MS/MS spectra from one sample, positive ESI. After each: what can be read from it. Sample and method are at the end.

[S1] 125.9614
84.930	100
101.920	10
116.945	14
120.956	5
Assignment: Likely inorganic or metal-containing ion. A better scan would help confirm this. Confidence 0.67. Retention 12.4 min.

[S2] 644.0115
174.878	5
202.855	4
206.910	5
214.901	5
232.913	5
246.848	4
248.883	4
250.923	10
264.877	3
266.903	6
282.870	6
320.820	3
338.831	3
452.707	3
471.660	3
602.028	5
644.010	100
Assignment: Likely inorganic or metal-containing ion. A better scan would help confirm this. Confidence 0.78. Retention 12.5 min.

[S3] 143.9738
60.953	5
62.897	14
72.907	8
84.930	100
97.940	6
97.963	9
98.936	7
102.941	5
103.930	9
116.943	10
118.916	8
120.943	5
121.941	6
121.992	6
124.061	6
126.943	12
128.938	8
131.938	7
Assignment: Likely inorganic or metal-containing ion. Confidence 0.80. Retention 12.4 min.

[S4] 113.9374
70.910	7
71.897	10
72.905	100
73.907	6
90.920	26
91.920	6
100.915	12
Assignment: Likely inorganic or metal-containing ion. Confidence 0.80. Retention 12.5 min.

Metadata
Source given for the study: Rivulariaceae
Mass spectrometer: maXis
Method: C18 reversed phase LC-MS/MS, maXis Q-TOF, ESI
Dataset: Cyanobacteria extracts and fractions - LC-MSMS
Tags: Rivulariaceae, Cyanobacteria
